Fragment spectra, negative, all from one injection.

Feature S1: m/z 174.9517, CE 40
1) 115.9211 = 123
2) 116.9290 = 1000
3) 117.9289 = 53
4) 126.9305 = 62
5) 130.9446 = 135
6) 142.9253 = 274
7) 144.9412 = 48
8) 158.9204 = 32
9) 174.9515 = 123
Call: Reads as inorganic or metal-containing ion. Elutes at 736 s.

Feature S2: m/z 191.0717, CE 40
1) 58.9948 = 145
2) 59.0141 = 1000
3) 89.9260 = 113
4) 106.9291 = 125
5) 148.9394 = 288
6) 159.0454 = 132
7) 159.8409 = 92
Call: Formula candidates: C11H11O3- (score 0.78, explains 42%). Top candidate: [M-H]- of C11H12O3. Mass differences fit CH4O to 159.0454. Elutes at 732 s.

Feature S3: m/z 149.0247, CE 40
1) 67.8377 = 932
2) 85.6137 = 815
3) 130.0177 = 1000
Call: Best ion formula, uncertain: C8H5O3-. A better scan would help confirm this. Some main peaks are unassigned, so the spectrum may be mixed. Elutes at 728 s.

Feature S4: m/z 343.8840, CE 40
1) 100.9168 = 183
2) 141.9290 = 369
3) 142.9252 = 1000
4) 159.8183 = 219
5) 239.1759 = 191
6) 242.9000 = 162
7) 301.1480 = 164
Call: Reads as inorganic or metal-containing ion. The spectrum may be mixed. Elutes at 729 s.

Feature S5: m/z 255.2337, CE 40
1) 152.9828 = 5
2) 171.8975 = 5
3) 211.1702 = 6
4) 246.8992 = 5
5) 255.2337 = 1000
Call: Likely formula C16H32O2 ([M-H]-, ion C16H31O2-). Elutes at 736 s.

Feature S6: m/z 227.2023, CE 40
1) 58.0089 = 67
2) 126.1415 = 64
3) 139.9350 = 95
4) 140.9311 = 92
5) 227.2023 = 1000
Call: Best ion formula, uncertain: C14H27O2-. Elutes at 732 s.

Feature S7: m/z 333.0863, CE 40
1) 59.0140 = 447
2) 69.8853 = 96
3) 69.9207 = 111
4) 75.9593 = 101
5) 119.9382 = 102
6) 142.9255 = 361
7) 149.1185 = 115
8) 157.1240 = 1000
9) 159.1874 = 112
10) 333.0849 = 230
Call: Not annotated. Elutes at 728 s.

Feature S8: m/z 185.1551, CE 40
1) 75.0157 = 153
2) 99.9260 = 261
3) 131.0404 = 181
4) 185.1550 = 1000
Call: Likely formula C11H22O2 ([M-H]-, ion C11H21O2-). Elutes at 733 s.

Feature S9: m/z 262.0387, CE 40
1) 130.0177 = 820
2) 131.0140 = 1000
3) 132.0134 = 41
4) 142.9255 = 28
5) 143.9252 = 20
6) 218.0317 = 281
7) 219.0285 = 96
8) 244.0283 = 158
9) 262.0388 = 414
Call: Reads as metal adduct ion. Elutes at 728 s.

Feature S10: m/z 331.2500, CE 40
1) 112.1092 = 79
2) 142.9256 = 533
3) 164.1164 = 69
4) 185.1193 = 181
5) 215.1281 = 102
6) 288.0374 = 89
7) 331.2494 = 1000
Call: Best ion formula, uncertain: C18H35O5-. Another ion of the same compound would help confirm this. Elutes at 728 s.

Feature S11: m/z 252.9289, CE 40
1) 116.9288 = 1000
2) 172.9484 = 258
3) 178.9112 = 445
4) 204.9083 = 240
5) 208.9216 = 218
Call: Reads as inorganic or metal-containing ion. The spectrum may be mixed. Elutes at 731 s.

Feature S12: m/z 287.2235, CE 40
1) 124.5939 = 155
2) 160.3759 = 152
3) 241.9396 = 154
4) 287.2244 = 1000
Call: Best ion formula, uncertain: C16H31O4-. A better scan would help confirm this. Elutes at 738 s.

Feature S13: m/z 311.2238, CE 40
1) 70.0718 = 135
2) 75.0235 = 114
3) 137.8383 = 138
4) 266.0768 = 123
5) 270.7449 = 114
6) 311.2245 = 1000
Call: The ion is C18H31O4-. Elutes at 732 s.

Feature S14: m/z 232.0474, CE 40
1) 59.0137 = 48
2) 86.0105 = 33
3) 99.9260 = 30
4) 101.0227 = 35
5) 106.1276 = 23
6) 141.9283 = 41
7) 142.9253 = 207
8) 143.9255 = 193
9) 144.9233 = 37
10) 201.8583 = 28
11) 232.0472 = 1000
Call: Reads as inorganic or metal-containing ion. Elutes at 734 s.

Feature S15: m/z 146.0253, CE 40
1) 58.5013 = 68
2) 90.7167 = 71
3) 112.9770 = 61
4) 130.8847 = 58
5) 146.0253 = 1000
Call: The ion is C8H4NO2-. A better scan would help confirm this. Elutes at 733 s.

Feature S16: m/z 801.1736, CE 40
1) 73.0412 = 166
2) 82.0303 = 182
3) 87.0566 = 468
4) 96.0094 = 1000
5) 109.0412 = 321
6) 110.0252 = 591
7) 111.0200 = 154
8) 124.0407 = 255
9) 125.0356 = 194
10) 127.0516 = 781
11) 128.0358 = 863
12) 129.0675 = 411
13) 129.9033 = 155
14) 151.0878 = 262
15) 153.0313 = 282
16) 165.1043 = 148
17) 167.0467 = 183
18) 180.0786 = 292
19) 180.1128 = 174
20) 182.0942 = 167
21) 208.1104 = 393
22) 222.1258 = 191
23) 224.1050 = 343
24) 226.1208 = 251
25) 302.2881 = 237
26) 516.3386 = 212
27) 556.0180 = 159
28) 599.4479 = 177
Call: No annotation. The spectrum may be mixed. Elutes at 737 s.

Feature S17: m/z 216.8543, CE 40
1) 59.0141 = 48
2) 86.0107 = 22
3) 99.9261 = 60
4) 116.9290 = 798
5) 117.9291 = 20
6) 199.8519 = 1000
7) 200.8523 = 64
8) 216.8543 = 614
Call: Reads as inorganic or metal-containing ion. Elutes at 728 s.

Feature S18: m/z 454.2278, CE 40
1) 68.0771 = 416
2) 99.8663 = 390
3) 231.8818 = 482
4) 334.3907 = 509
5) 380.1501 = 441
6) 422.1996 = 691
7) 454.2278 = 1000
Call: Best ion formula, uncertain: C23H36NO6S-. A better scan would help confirm this. Elutes at 733 s.

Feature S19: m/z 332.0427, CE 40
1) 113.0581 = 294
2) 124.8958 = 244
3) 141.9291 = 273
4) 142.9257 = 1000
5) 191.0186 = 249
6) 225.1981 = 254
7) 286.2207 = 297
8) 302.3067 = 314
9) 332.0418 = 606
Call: Reads as inorganic or metal-containing ion. A better scan would help confirm this. Elutes at 731 s.

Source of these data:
Source: Mus musculus
MS platform: Thermo Q Exactive HF hybrid Orbitrap
Genotype: wild type
Material: anterior cingulate cortex
Strain: C57 (wild-type control for Shank3b)
Run details: chromatography: Reversed phase; Thermo Hypersil GOLD aQ (100 x 2.1mm,1.9um); sample source: Anterior Cingulate Cortex
Data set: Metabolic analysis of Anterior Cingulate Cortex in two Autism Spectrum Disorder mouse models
